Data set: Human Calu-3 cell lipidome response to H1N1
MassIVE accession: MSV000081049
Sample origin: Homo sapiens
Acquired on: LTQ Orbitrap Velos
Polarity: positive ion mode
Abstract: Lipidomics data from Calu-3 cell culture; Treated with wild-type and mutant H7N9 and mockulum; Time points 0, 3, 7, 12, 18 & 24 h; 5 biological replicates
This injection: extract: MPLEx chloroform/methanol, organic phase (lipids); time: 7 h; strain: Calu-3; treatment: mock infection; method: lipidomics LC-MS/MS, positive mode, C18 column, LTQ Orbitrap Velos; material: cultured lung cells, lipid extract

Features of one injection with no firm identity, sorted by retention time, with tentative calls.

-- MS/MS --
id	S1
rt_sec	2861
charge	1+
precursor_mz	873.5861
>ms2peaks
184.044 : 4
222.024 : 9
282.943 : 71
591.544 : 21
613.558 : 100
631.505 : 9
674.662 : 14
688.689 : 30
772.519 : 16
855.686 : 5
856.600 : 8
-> Ion formula probably C47H86O12P+.

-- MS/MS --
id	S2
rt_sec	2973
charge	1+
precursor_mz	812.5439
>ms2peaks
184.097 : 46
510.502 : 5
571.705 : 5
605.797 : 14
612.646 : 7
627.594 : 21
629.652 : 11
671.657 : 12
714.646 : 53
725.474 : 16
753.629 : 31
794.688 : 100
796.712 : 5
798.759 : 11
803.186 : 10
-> Ion formula probably C44H79NO10P+. Much of the strong signal is not assigned to this ion.

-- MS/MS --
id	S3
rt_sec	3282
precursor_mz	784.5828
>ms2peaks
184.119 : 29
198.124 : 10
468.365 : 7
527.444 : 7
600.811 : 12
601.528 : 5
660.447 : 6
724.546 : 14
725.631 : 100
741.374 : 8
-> Ion formula probably C42H84NNaO8P+. Much of the strong signal is not assigned to this ion.

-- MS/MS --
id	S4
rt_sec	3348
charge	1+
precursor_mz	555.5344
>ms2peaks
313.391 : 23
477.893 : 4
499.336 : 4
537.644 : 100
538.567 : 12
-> Reads as inorganic or metal-containing ion.

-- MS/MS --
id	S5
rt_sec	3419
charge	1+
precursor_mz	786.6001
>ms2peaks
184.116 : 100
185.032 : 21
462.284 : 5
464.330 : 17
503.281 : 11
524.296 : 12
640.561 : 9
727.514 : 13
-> Ion formula probably C44H85NO8P+. Much of the strong signal is not assigned to this ion.

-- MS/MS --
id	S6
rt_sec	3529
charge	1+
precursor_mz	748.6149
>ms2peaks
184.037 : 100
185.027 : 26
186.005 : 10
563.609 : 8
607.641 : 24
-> Formula candidates: C42H88NO5P2+ (68% of fragment height).

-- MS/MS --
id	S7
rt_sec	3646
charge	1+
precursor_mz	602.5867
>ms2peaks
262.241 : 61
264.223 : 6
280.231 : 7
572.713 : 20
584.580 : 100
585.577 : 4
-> Composition C40H76NO2+; not identified further. A better scan would help confirm this.

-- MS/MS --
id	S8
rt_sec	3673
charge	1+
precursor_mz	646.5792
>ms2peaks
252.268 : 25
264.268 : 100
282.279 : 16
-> Formula candidates: C41H76NO4+ (94% of fragment height). Under C41H76NO4+: fragment formulas: 282.279 C18H36NO+, 264.268 C18H34N+, 252.268 C17H34N+.

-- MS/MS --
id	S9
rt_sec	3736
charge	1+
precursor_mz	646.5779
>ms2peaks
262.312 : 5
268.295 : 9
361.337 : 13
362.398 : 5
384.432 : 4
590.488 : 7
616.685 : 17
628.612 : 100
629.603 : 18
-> Ion formula probably C41H76NO4+. Another ion of the same compound would help confirm this.

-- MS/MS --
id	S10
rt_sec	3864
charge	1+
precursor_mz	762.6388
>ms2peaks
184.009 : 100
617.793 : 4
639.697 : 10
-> Ion formula probably C43H89NO7P+. A better scan would help confirm this.

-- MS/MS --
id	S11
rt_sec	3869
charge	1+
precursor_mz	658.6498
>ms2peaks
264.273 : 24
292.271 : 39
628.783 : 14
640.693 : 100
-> Ion formula probably C44H84NO2+. Much of the strong signal is not assigned to this ion.

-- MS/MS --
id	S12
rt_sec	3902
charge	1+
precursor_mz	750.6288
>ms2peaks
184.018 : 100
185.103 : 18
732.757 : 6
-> Ion formula probably C42H87NO7P+. The selected precursor is its M+2 isotope peak.

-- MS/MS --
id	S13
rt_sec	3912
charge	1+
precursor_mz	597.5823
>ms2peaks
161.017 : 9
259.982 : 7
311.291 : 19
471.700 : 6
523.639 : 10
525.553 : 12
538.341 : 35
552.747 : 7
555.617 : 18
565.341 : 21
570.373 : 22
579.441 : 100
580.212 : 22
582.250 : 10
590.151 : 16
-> Ion formula probably C38H77O4+.

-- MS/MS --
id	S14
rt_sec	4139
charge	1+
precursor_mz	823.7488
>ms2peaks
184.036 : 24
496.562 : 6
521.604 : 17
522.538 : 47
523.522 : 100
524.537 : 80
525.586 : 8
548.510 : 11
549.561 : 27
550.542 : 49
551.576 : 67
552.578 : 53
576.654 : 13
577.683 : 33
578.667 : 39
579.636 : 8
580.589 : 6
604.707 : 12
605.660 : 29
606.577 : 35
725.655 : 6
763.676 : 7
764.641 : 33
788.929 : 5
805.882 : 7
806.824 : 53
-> Ion formula probably C50H99N2O6+. Another ion of the same compound would help confirm this.

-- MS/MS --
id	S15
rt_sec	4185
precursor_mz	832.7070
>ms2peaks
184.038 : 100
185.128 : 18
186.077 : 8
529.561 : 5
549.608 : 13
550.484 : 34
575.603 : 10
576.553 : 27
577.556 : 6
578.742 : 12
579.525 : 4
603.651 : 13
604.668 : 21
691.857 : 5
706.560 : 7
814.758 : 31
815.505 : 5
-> Ion formula probably C48H97NO7P+. The selected precursor is its M+2 isotope peak.

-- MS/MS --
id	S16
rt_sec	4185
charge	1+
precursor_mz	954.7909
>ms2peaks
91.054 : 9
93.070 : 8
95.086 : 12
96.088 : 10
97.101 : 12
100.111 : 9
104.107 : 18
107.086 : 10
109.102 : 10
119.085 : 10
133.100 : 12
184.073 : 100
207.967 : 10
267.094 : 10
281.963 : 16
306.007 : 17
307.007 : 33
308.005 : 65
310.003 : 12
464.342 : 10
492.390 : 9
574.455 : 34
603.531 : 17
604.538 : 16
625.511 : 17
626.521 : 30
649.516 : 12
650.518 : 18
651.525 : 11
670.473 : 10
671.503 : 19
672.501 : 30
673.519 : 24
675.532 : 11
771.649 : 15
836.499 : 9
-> A weak lead: PS O-50:1, C56H110NO9P, [M+H-H2O]+.
